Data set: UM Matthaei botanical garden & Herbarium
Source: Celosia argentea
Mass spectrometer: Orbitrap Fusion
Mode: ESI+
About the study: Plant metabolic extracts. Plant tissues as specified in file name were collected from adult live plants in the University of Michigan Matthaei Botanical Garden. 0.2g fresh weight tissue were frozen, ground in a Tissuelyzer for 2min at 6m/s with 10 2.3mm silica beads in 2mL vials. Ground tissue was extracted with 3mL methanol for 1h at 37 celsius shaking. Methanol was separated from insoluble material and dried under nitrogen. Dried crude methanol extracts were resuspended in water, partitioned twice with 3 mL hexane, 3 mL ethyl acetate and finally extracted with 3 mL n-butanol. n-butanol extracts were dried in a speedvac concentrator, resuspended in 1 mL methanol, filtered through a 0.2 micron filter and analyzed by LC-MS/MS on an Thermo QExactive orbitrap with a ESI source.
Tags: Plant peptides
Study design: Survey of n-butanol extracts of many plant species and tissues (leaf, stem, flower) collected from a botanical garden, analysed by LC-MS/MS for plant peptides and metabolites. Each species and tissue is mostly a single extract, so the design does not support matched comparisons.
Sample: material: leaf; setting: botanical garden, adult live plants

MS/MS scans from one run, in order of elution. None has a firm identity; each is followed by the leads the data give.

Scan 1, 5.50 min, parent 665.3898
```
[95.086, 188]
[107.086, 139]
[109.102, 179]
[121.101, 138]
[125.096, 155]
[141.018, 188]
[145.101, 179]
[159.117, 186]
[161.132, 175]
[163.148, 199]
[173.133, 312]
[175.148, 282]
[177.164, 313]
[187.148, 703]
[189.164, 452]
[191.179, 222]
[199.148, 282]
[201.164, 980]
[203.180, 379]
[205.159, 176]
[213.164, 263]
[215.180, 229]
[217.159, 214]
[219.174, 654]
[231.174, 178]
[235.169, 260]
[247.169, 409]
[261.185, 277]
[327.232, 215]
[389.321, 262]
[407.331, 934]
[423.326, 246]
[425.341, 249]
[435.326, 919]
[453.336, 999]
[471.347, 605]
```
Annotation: [M+H]+ of C36H56O11; a weak lead is CC1(C)CCC2(C(=O)O)CCC3(C)C(=CCC4C5(C)CC(O)C(OC6OC(C(=O)O)C(O)C(O)C6O)C(C)(CO)C5CCC43C)C2C1 or something close to it. Confidence 0.52.
Peak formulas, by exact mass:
  471.347 C30H47O4+ (C6H10O7 lost)
  453.336 C30H45O3+
  435.326 C30H43O2+
  425.341 C29H45O2+
  423.326 C29H43O2+
  407.331 C29H43O+
  389.321 C29H41+
  327.232 C22H31O2+
  261.185 C17H25O2+
  247.169 C16H23O2+
  235.169 C15H23O2+
  231.174 C16H23O+
  219.174 C15H23O+
  217.159 C15H21O+
  215.180 C16H23+
  213.164 C16H21+
  205.159 C14H21O+
  203.180 C15H23+
  201.164 C15H21+
  199.148 C15H19+
  191.179 C14H23+
  189.164 C14H21+
  187.148 C14H19+
  177.164 C13H21+
  175.148 C13H19+
  173.133 C13H17+
  163.148 C12H19+
  161.132 C12H17+
  159.117 C12H15+
  145.101 C11H13+
  141.018 C6H5O4+
  125.096 C8H13O+
  121.101 C9H13+
  109.102 C8H13+
  107.086 C8H11+
  95.086 C7H11+

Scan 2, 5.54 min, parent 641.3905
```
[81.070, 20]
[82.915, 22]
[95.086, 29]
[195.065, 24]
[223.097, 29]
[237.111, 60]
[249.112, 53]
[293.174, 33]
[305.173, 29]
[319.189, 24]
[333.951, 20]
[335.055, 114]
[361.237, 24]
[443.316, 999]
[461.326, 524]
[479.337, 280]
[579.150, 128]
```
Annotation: Precursor loses C6H10O5 to 479.337, C6H12O6 to 461.326. No formula scored well. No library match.

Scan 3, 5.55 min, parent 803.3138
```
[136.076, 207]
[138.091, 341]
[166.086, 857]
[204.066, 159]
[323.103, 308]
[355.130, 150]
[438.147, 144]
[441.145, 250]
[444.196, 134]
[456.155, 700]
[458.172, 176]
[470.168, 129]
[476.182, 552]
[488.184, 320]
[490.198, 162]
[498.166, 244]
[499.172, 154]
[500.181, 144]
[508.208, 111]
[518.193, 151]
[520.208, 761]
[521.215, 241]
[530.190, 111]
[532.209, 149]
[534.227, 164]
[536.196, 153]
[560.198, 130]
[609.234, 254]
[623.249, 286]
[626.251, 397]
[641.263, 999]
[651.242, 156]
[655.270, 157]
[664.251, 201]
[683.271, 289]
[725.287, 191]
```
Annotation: Best ion formula, uncertain: C41H47N4O13+. Class: Tetrapyrroles and derivatives. Confidence 0.74.
Peak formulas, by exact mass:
  664.251 C34H38N3O11+ (C7H9NO2 lost)
  655.270 C40H37N3O6+•
  651.242 C35H39O12+ (C6H8N4O lost)
  641.263 C35H37N4O8+ (C6H10O5 lost)
  626.251 C35H36N3O8+ (C6H11NO5 lost)
  534.227 C34H32NO5+
  532.209 C29H30N3O7+
  521.215 C25H33N2O10+
  520.208 C28H30N3O7+
  518.193 C28H28N3O7+
  508.208 C27H30N3O7+
  500.181 C28H26N3O6+
  499.172 C25H27N2O9+
  498.166 C28H24N3O6+
  490.198 C27H28N3O6+
  476.182 C26H26N3O6+
  470.168 C21H28NO11+
  458.172 C26H24N3O5+
  456.155 C26H22N3O5+
  444.196 C31H26NO2+
  441.145 C26H21N2O5+
  438.147 C26H20N3O4+
  355.130 C19H19N2O5+
  323.103 C18H15N2O4+
  204.066 C11H10NO3+
  166.086 C9H12NO2+
  138.091 C8H12NO+
  136.076 C8H10NO+

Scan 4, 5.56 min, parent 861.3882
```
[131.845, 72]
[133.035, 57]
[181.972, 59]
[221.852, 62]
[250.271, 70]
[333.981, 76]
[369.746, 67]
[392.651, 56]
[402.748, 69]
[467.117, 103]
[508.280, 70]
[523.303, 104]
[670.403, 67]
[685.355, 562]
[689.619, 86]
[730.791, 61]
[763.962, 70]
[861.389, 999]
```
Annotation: Best ion formula, uncertain: C42H62NaO17+. Confidence 0.74.
Peak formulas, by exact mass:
  861.389 C42H62NaO17+ (precursor)
  685.355 C36H54NaO11+ (C6H8O6 lost)
  670.403 C37H59NaO9+•
  523.303 C30H44NaO6+
  508.280 C29H41NaO6+•
  333.981 C10H6O13+•

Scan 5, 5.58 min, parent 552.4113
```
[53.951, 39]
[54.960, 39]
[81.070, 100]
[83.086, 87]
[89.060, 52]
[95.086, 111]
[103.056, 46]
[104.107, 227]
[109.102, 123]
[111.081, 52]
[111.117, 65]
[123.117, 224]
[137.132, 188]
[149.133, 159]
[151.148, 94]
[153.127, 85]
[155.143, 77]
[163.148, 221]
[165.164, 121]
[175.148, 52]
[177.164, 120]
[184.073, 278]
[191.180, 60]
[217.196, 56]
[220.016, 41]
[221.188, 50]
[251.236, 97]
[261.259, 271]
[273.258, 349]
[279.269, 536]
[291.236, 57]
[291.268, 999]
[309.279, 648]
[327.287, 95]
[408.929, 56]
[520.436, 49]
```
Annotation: Best ion formula, uncertain: C28H58NO9+. The call may need more than this one scan. Confidence 0.55.
Peak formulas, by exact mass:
  291.268 C20H35O+
  279.269 C19H35O+
  273.258 C20H33+
  261.259 C19H33+
  217.196 C16H25+
  191.180 C14H23+
  184.073 C9H12O4+•
  177.164 C13H21+
  175.148 C13H19+
  165.164 C12H21+
  163.148 C12H19+
  155.143 C10H19O+
  153.127 C10H17O+
  151.148 C11H19+
  149.133 C11H17+
  137.132 C10H17+
  123.117 C9H15+
  111.117 C8H15+
  111.081 C7H11O+
  109.102 C8H13+
  95.086 C7H11+
  89.060 C4H9O2+
  83.086 C6H11+
  81.070 C6H9+

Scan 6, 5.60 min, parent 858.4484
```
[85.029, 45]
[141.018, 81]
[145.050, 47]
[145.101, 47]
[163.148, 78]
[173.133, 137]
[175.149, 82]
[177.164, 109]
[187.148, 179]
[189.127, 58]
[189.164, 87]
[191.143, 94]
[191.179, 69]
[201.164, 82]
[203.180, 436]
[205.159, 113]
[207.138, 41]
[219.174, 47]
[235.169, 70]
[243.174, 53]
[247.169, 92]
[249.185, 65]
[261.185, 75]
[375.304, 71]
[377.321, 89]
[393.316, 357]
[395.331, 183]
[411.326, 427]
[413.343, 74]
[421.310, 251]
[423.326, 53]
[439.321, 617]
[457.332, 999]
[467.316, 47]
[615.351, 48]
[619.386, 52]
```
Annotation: [M+NH4]+ of C42H64O17; a weak lead is CC1(C)CCC2(C(=O)OC3OC(CO)C(O)C(O)C3O)CCC3(C)C(=CCC4C5(C)CC(O)C(OC6OC(C(=O)O)C(O)C(O)C6O)C(C)(C(=O)O)C5CCC43C)C2C1 or something close to it. Confidence 0.52.
Peak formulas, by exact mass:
  619.386 C35H55O9+
  615.351 C35H51O9+
  467.316 C30H43O4+
  457.332 C29H45O4+
  439.321 C29H43O3+
  423.326 C29H43O2+
  421.310 C29H41O2+
  413.343 C28H45O2+
  411.326 C28H43O2+
  395.331 C28H43O+
  393.316 C28H41O+
  377.321 C28H41+
  375.304 C28H39+
  261.185 C17H25O2+
  249.185 C16H25O2+
  247.169 C16H23O2+
  243.174 C17H23O+
  235.169 C15H23O2+
  219.174 C15H23O+
  207.138 C13H19O2+
  205.159 C14H21O+
  203.180 C15H23+
  201.164 C15H21+
  191.179 C14H23+
  191.143 C13H19O+
  189.164 C14H21+
  189.127 C13H17O+
  187.148 C14H19+
  177.164 C13H21+
  175.149 C13H19+
  173.133 C13H17+
  163.148 C12H19+
  145.101 C11H13+
  145.050 C6H9O4+
  141.018 C6H5O4+
  85.029 C4H5O2+

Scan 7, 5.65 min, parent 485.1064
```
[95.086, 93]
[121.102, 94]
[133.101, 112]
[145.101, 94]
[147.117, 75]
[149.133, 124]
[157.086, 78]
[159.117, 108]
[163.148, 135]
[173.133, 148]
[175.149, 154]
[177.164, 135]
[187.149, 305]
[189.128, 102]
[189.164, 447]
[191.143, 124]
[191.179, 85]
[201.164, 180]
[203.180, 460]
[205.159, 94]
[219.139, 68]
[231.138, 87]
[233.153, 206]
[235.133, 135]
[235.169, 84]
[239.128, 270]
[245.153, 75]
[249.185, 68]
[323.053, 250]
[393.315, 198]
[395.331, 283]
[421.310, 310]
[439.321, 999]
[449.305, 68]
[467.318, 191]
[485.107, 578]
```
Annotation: The ion is C22H22NaO11+. A better scan would help confirm this.

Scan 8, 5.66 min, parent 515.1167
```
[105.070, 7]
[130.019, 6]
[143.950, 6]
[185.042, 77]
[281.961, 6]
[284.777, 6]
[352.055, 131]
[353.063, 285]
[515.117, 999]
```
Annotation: [M+Na]+ of C23H24O12; a weak lead is Flavoyadorinin A, COc1cc(O)c2c(=O)c(OC3OC(CO)C(O)C(O)C3O)c(-c3ccc(O)c(OC)c3)oc2c1 or something close to it. Class: Flavonoids. Confidence 0.51.
Peak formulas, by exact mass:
  515.117 C23H24NaO12+ (precursor)
  353.063 C17H14NaO7+ (C6H10O5 lost)
  352.055 C17H13NaO7+•
  185.042 C6H10NaO5+

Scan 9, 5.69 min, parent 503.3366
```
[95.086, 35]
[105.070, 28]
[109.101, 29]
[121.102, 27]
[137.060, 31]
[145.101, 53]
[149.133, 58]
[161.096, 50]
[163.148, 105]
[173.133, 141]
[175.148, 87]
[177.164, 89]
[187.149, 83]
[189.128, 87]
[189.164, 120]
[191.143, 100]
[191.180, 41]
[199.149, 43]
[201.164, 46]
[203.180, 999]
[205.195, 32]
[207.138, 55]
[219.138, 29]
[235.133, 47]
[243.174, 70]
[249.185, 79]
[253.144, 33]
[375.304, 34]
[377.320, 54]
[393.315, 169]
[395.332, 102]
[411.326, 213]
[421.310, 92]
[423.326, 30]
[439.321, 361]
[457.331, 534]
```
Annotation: [M+H]+ of C30H46O6; probably Medicagenic acid, CC1(C)CCC2(C(=O)O)CCC3(C)C(=CCC4C5(C)CC(O)C(O)C(C)(C(=O)O)C5CCC43C)C2C1 or a near isomer. Confidence 0.82.
Peak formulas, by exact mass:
  457.331 C29H45O4+ (CH2O2 lost)
  439.321 C29H43O3+ (CH2O2 + H2O lost)
  421.310 C29H41O2+ (CH6O4 lost)
  411.326 C28H43O2+ (C2H4O4 lost)
  395.332 C28H43O+ (C2H4O5 lost)
  393.315 C28H41O+ (C2H6O5 lost)
  377.320 C28H41+ (C2H6O6 lost)
  249.185 C16H25O2+
  243.174 C17H23O+
  235.133 C14H19O3+
  207.138 C13H19O2+
  203.180 C15H23+
  201.164 C15H21+
  199.149 C15H19+
  191.180 C14H23+
  191.143 C13H19O+
  189.164 C14H21+
  189.128 C13H17O+
  187.149 C14H19+
  177.164 C13H21+
  175.148 C13H19+
  173.133 C13H17+
  163.148 C12H19+
  161.096 C11H13O+
  149.133 C11H17+
  145.101 C11H13+
Ranked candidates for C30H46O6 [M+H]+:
  0.42 Medicagenic acid, CC1(C)CCC2(C(=O)O)CCC3(C)C(=CCC4C5(C)CC(O)C(O)C(C)(C(=O)O)C5CCC43C)C2C1
  0.58 other

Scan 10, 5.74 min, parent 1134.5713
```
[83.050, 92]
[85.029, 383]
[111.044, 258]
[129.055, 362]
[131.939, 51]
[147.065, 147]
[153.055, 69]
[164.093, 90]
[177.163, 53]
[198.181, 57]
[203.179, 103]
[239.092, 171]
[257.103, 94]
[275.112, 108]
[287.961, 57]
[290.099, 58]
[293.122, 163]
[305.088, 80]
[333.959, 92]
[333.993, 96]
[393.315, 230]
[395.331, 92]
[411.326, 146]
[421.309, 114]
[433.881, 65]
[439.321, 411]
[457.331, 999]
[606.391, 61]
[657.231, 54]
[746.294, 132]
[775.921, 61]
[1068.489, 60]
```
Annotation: Likely formula C54H84O24 ([M+NH4]+, ion C54H88NO24+). Confidence 0.79.
Peak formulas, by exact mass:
  746.294 C26H52NO23+
  457.331 C29H45O4+
  439.321 C29H43O3+
  433.881 C3NO24+
  421.309 C29H41O2+
  411.326 C28H43O2+
  395.331 C28H43O+
  393.315 C28H41O+
  305.088 C12H17O9+
  293.122 C22H15N+•
  275.112 C12H19O7+
  257.103 C12H17O6+
  239.092 C12H15O5+
  203.179 C15H23+
  177.163 C13H21+
  164.093 C6H14NO4+
  153.055 C8H9O3+
  147.065 C6H11O4+
  129.055 C6H9O3+
  111.044 C6H7O2+
  85.029 C4H5O2+
  83.050 C5H7O+
Ranked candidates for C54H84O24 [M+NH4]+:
  0.21 CC1OC(OC(=O)C23CCC(C)(C)CC2C2=CCC4C5(C)CCC(OC6OC(CO)C(O)C(O)C6O)C(C)(C(=O)O)C5CCC4(C)C2(C)CC3)C(OC2OC(C)C(OC3OC(C(=O)O)C(O)C(O)C3O)C(O)C2O)C(O)C1O
  0.05 CC1OC(OC2C(OC(=O)C34CCC(C)(C)CC3C3=CCC5C6(C)CCC(OC7OC(C(=O)O)C(O)C(O)C7OC7OC(CO)C(O)C(O)C7O)C(C)(C=O)C6CCC5(C)C3(C)CC4O)OC(C)C(O)C2O)C(O)C(O)C1O
  0.74 other

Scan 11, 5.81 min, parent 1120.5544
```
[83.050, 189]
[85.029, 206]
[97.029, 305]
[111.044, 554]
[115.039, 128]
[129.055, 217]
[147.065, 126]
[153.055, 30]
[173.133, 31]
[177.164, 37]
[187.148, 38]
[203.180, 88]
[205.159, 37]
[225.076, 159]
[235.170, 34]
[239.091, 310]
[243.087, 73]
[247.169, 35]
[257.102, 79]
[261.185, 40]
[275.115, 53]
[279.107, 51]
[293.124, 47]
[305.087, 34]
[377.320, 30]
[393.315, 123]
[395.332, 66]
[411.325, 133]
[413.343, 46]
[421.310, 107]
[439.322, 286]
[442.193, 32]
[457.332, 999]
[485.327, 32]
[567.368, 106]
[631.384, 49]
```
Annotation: [M+NH4]+ of C53H82O24; a weak lead is Celosin I, CC1OC(OC(=O)C23CCC(C)(C)CC2C2=CCC4C5(C)CC(O)C(OC6OC(C(=O)O)C(O)C(O)C6O)C(C)(C(=O)O)C5CCC4(C)C2(C)CC3)C(OC2OC(C)C(OC3OCC(O)C(O)C3O)C(O)C2O)C(O)C1O or something close to it. Class: Prenol lipids. Confidence 0.52.
Peak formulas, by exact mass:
  631.384 C36H55O9+
  457.332 C29H45O4+
  439.322 C29H43O3+
  421.310 C29H41O2+
  413.343 C28H45O2+
  411.325 C28H43O2+
  395.332 C28H43O+
  393.315 C28H41O+
  293.124 C12H21O8+
  279.107 C11H19O8+
  261.185 C17H25O2+
  257.102 C12H17O6+
  243.087 C11H15O6+
  239.091 C12H15O5+
  225.076 C11H13O5+
  203.180 C15H23+
  147.065 C6H11O4+
  129.055 C6H9O3+
  115.039 C5H7O3+
  111.044 C6H7O2+
  97.029 C5H5O2+
  85.029 C4H5O2+
  83.050 C5H7O+
Ranked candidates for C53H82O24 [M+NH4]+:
  0.18 Celosin I, CC1OC(OC(=O)C23CCC(C)(C)CC2C2=CCC4C5(C)CC(O)C(OC6OC(C(=O)O)C(O)C(O)C6O)C(C)(C(=O)O)C5CCC4(C)C2(C)CC3)C(OC2OC(C)C(OC3OCC(O)C(O)C3O)C(O)C2O)C(O)C1O
  0.05 CC1OC(OC(=O)C23CCC(C)(C)CC2C2=CCC4C5(C(=O)O)CCC(O)C(C)(C(=O)O)C5CCC4(C)C2(C)CC3)C(OC2OC(C)C(OC3OC(CO)C(OC4OCC(O)C(O)C4O)C(O)C3O)C(O)C2O)C(O)C1O
  0.77 other

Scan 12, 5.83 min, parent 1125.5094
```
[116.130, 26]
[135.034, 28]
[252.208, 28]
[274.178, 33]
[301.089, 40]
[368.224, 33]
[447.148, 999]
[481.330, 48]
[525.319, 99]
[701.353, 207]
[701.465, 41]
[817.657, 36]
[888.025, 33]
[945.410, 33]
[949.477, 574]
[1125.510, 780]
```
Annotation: [M+Na]+ of C53H82O24; a weak lead is Celosin I, CC1OC(OC(=O)C23CCC(C)(C)CC2C2=CCC4C5(C)CC(O)C(OC6OC(C(=O)O)C(O)C(O)C6O)C(C)(C(=O)O)C5CCC4(C)C2(C)CC3)C(OC2OC(C)C(OC3OCC(O)C(O)C3O)C(O)C2O)C(O)C1O or something close to it. Class: Prenol lipids. Confidence 0.52.
Peak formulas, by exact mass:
  1125.510 C53H82NaO24+ (precursor)
  949.477 C47H74NaO18+ (C6H8O6 lost)
  701.465 C41H65O9+
  447.148 C17H28NaO12+
Ranked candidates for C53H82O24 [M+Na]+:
  0.40 Celosin I, CC1OC(OC(=O)C23CCC(C)(C)CC2C2=CCC4C5(C)CC(O)C(OC6OC(C(=O)O)C(O)C(O)C6O)C(C)(C(=O)O)C5CCC4(C)C2(C)CC3)C(OC2OC(C)C(OC3OCC(O)C(O)C3O)C(O)C2O)C(O)C1O
  0.60 other

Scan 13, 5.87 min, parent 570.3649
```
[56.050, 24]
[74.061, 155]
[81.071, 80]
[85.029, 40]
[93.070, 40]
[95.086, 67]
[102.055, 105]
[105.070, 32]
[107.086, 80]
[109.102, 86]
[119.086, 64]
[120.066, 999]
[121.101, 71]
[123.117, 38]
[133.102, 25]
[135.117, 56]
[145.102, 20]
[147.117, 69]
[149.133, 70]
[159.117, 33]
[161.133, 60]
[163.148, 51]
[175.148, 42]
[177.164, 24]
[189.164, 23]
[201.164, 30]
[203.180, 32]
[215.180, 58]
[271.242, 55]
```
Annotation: Ranked ion formulas (unconfirmed): C30H52NO9+ (100% of fragment height). Under C30H52NO9+: main product ions: 271.242 C20H31+, 215.180 C16H23+, 175.148 C13H19+, 163.148 C12H19+, 161.133 C12H17+, 149.133 C11H17+, 147.117 C11H15+, 135.117 C10H15+, 121.101 C9H13+, 120.066 C4H10NO3+, 119.086 C9H11+, 109.102 C8H13+, 107.086 C8H11+, 102.055 C4H8NO2+, 95.086 C7H11+, 85.029 C4H5O2+, 81.071 C6H9+, 74.061 C3H8NO+. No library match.

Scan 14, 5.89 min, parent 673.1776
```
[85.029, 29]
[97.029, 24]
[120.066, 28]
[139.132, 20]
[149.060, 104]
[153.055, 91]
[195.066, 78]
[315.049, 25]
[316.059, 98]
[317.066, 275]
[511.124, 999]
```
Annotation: Best ion formula, uncertain: C32H33O16+. Confidence 0.74.
Peak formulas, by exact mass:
  511.124 C26H23O11+ (C6H10O5 lost)
  317.066 C16H13O7+
  195.066 C10H11O4+
  153.055 C8H9O3+
  149.060 C9H9O2+

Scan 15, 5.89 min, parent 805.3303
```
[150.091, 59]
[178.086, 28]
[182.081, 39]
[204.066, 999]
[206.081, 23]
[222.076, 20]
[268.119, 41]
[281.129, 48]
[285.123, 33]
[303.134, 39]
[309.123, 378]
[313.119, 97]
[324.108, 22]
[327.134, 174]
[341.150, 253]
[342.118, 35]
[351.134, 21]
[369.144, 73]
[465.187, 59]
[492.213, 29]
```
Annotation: [M+H]+ of C41H48N4O13; a weak lead is Ep-PxB-5, C=CC1=C(C)C(=Cc2[nH]c(C3c4[nH]c(Cc5[nH]c(C=O)c(C)c5CCOC5OC(CO)C(O)C(O)C5O)c(C)c4C(=O)C3C(=O)OC)c(CCC(=O)O)c2C)NC1=O or something close to it. A better scan would help confirm this. Confidence 0.62.
Peak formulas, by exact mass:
  465.187 C22H29N2O9+
  369.144 C20H21N2O5+
  341.150 C19H21N2O4+
  327.134 C18H19N2O4+
  313.119 C17H17N2O4+
  309.123 C18H17N2O3+
  281.129 C17H17N2O2+
  268.119 C13H18NO5+
  204.066 C11H10NO3+
  150.091 C9H12NO+
Ranked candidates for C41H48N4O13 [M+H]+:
  0.62 Ep-PxB-5, C=CC1=C(C)C(=Cc2[nH]c(C3c4[nH]c(Cc5[nH]c(C=O)c(C)c5CCOC5OC(CO)C(O)C(O)C5O)c(C)c4C(=O)C3C(=O)OC)c(CCC(=O)O)c2C)NC1=O
  0.38 other

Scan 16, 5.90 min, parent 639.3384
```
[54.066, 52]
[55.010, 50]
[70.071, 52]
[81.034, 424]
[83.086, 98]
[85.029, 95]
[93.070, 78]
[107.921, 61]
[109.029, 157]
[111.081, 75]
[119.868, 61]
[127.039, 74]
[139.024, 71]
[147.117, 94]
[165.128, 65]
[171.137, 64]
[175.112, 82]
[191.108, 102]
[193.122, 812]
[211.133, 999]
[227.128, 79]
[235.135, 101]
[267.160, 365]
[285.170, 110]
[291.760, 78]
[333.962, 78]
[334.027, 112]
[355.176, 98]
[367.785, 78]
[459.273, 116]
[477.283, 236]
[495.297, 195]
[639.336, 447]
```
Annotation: Ranked ion formulas (unconfirmed): C33H51O12+ (93% of fragment height). The first would be C33H50O12 as [M+H]+. Under C33H51O12+: fragments: 495.297 C27H43O8+, 477.283 C27H41O7+, 459.273 C27H39O6+, 355.176 C18H27O7+, 285.170 C15H25O5+, 267.160 C15H23O4+, 227.128 C12H19O4+, 211.133 C12H19O3+, 193.122 C12H17O2+, 191.108 C12H15O2+, 175.112 C12H15O+, 165.128 C11H17O+, 147.117 C11H15+, 139.024 C3H7O6+, 127.039 C6H7O3+, 111.081 C7H11O+, 109.029 C6H5O2+, 93.070 C7H9+, 85.029 C4H5O2+, 83.086 C6H11+, 81.034 C5H5O+. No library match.
